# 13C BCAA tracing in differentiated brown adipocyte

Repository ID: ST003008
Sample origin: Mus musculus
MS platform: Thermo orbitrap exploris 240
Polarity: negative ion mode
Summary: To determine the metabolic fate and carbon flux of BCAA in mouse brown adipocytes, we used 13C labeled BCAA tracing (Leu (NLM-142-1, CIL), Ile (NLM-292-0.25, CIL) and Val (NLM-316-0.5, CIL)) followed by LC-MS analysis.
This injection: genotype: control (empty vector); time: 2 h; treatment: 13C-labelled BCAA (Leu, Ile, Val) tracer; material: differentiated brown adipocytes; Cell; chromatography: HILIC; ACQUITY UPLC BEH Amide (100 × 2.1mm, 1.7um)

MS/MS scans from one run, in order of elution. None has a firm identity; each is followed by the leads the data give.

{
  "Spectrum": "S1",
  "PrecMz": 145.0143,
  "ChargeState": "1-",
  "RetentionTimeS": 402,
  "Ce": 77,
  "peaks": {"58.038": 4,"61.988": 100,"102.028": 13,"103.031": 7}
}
Ion formula C5H5O5-; adduct and structure open. Much of the strong signal is not assigned to this ion.

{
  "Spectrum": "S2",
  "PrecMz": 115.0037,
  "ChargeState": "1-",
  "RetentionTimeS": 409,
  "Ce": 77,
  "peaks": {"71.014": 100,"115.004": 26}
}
Ion formula C4H3O4-; adduct and structure open. A better scan would help confirm this.
Peaks:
115.004 C4H3O4- precursor
71.014 C3H3O2-

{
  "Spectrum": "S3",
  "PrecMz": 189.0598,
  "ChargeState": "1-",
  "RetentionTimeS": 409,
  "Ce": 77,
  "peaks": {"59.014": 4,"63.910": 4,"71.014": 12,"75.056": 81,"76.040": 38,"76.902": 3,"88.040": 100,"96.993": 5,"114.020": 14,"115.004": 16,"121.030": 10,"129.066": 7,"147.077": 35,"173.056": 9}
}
C7H10NO5-; most likely C7H11NO5 as [M-H]-. No structure assigned. Class: Carboxylic acids and derivatives. What was isolated is the M+1 isotope of that ion. The spectrum may be mixed.

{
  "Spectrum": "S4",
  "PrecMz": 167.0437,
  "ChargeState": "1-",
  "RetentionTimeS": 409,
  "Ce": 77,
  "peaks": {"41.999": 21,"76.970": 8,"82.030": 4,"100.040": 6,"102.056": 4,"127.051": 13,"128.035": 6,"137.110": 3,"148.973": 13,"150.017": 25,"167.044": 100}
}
C5H8N2NaO3-; most likely C5H10N2O3 as [M+Na-2H]-. No structure assigned. This ion alone may not settle the call.
Peaks:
167.044 C5H8N2NaO3- precursor
150.017 C5H5NNaO3-
128.035 C5H6NO3-
127.051 C5H7N2O2-
102.056 C4H8NO2-
100.040 C4H6NO2-
82.030 C4H4NO-
41.999 CNO-

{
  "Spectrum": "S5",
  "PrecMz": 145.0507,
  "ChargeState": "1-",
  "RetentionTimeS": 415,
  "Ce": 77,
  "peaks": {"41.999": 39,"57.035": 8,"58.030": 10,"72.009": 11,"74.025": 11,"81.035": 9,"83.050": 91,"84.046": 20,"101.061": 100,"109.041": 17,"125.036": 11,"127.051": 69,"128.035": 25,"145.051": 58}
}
Ion formula C6H9O4-; adduct and structure open. The spectrum may be mixed.

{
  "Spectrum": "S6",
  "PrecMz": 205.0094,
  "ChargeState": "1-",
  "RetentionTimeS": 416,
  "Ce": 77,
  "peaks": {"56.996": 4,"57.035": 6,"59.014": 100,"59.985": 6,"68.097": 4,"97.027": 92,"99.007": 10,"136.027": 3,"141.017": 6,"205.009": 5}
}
Unassigned.

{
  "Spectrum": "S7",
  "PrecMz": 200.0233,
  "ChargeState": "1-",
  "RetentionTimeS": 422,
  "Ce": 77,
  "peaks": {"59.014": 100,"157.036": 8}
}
Fragments with one fitting formula: 59.014 C2H3O2-. Ranked ion formulas (unconfirmed): C4H10NO6S- (score 0.11, explains 59%).

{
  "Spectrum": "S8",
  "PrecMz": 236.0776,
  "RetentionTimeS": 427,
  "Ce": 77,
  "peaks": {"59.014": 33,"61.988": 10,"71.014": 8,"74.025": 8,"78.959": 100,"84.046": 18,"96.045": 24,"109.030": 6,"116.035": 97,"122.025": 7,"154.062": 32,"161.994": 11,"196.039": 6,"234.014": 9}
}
C8H14NO7-; most likely C8H15NO7 as [M-H]-. No structure assigned.
Candidates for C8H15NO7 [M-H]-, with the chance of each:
O=CC(NCC(=O)O)C(O)C(O)C(O)CO 18%
N-acetyl-glucosaminic acid, CC(=O)NC(C(=O)O)C(O)C(O)C(O)CO 6%
O=C(CO)NC1C(O)OC(CO)C(O)C1O 6%
other 70%
Peaks:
122.025 C6H4NO2-
116.035 C4H6NO3-
109.030 C6H5O2-
96.045 C5H6NO-
84.046 C4H6NO-
74.025 C2H4NO2-
71.014 C3H3O2-
59.014 C2H3O2-

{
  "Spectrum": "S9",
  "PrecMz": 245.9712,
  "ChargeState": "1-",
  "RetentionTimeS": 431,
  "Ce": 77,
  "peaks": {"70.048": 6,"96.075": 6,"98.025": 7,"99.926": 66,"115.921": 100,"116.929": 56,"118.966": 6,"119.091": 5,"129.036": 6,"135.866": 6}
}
Reads as inorganic or metal-containing ion.

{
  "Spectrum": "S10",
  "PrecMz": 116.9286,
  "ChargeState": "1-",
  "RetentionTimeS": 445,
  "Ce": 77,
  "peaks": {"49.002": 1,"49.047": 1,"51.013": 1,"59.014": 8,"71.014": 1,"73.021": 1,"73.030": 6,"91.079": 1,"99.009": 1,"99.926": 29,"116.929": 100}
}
Not annotated.

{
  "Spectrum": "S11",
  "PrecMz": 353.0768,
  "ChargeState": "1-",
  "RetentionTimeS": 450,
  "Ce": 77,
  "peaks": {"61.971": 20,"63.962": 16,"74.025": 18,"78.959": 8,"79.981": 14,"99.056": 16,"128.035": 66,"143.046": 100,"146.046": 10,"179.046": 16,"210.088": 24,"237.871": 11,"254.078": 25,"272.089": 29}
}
Likely NC(CCC(=O)NC(CS(N)(=O)=O)C(=O)NCC(=O)O)C(=O)O or a close isomer (C10H18N4O8S, [M-H]-).
Candidates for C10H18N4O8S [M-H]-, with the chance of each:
NC(CCC(=O)NC(CS(N)(=O)=O)C(=O)NCC(=O)O)C(=O)O 75%
other 25%
Peaks:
272.089 C10H14N3O6-
254.078 C10H12N3O5-
210.088 C9H12N3O3-
179.046 C8H7N2O3-
146.046 C5H8NO4-
143.046 C5H7N2O3-
128.035 C5H6NO3-
99.056 C4H7N2O-
74.025 C2H4NO2-

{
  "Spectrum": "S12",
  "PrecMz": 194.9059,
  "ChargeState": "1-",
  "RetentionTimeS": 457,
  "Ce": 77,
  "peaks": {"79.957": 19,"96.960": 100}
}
Reads as inorganic or metal-containing ion. A better scan would help confirm this. The spectrum may be mixed.

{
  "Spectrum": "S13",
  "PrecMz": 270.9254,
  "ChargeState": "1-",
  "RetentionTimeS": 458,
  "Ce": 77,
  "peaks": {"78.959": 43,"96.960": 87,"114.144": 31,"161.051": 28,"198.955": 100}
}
Reads as inorganic or metal-containing ion.

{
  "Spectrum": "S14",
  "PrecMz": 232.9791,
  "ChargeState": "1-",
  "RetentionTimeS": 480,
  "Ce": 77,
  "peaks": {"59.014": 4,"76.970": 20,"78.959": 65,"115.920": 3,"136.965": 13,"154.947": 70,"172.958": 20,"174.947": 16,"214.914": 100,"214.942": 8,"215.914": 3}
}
Reads as inorganic or metal-containing ion. The spectrum may be mixed.

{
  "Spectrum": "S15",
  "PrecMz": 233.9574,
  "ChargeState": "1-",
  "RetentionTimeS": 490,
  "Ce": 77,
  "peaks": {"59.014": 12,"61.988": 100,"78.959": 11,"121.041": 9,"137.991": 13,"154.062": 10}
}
No confident match or formula. The spectrum may be mixed.

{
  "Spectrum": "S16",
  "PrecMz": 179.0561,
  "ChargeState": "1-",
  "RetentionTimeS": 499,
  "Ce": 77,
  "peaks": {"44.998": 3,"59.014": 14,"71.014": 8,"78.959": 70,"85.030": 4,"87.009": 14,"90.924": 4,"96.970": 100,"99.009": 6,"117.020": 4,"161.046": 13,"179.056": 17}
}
Ion formula C6H11O6-; adduct and structure open. Much of the strong signal is not assigned to this ion. The spectrum may be mixed.

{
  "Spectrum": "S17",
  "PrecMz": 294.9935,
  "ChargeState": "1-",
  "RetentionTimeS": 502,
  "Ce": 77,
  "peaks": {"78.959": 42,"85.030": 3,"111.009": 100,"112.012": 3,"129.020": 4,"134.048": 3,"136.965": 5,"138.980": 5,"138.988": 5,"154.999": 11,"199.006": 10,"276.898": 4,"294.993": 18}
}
Fragments with one fitting formula: 111.009 C5H3O3-. Ranked ion formulas (unconfirmed): C12H9O5P2- (score 0.12, explains 58%).

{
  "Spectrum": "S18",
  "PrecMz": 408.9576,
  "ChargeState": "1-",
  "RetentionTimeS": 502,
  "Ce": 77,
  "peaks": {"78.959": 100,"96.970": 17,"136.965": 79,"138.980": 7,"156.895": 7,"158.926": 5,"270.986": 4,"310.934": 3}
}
Reads as inorganic or metal-containing ion.

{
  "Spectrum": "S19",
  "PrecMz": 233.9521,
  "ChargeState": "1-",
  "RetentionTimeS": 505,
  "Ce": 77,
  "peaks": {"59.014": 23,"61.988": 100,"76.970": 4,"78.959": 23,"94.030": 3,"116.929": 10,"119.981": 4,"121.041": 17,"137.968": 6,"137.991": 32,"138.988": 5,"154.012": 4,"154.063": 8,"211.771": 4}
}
No confident match or formula. The spectrum may be mixed.

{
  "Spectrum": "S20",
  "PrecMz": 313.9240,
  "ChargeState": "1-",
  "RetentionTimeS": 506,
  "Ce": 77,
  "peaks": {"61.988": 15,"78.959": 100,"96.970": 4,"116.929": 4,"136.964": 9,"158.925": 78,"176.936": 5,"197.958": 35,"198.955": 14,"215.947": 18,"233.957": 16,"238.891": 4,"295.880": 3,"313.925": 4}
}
Mass differences fit HPO3 to 233.957, H3PO4 to 215.947.

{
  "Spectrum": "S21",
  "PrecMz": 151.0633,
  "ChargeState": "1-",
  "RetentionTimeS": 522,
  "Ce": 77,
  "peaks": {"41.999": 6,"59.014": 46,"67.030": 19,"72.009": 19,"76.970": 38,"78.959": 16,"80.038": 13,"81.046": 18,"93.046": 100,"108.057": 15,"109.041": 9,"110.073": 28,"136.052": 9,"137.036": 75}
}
Mass differences fit HNCO to 108.057. Fragments with one fitting formula: 109.041 C5H5N2O-, 108.057 C5H6N3-, 93.046 C5H5N2-, 81.046 C4H5N2-, 72.009 C2H2NO2-, 67.030 C3H3N2-.

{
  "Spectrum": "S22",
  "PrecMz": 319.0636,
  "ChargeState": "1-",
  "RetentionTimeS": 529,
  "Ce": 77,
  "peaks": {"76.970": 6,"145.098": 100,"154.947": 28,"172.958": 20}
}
Ranked ion formulas (unconfirmed): C10H16N4O4PS- (score 0.17, explains 96%).

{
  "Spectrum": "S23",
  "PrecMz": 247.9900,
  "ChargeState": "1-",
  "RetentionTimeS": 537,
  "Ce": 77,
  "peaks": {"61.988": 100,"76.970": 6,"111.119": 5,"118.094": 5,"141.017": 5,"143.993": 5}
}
Ranked ion formulas (unconfirmed): C6H7N3O4PS- (score 0.18, explains 58%).

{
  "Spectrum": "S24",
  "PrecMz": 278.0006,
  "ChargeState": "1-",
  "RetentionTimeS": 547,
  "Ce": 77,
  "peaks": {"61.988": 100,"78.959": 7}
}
Ranked ion formulas (unconfirmed): C7H9N3O5PS- (score 0.53, explains 68%).

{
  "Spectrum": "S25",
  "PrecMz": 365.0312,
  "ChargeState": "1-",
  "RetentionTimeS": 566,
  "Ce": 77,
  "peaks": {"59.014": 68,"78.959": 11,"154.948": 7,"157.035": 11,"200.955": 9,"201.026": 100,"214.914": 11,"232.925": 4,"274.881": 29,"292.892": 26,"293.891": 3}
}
Fragments with one fitting formula: 59.014 C2H3O2-. Ranked ion formulas (unconfirmed): C9H18O11PS- (score 0.18, explains 51%).

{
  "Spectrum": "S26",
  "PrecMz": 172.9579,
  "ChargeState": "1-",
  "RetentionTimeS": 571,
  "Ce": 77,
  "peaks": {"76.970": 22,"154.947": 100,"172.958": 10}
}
Reads as inorganic or metal-containing ion.

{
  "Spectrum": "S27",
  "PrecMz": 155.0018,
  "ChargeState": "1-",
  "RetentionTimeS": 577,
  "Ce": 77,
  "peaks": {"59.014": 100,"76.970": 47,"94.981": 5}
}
Best ion formula, uncertain: C3H7O5S-. This spectrum alone may not be enough to confirm it.
Candidates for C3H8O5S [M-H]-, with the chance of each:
LLQ, O=S(=O)(O)CC(O)CO 45%
2,2-dihydroxypropane-1-sulfonic acid, CC(O)(O)CS(=O)(=O)O 3%
other 52%
Peaks:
94.981 CH3O3S-
76.970 CHO2S-
59.014 C2H3O2-

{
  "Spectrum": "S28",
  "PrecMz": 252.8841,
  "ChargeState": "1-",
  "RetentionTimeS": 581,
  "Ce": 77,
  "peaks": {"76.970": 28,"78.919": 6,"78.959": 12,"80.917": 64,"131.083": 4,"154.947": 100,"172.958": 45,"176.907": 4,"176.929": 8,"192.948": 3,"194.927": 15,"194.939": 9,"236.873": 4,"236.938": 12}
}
Reads as inorganic or metal-containing ion.

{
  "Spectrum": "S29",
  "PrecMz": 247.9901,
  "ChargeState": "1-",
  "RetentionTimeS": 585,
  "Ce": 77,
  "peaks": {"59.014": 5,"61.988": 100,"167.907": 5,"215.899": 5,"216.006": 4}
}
Ranked ion formulas (unconfirmed): C7H7ClN3O3S- (score 0.16, explains 65%); C6H7N3O4PS- (score 0.12, explains 65%).
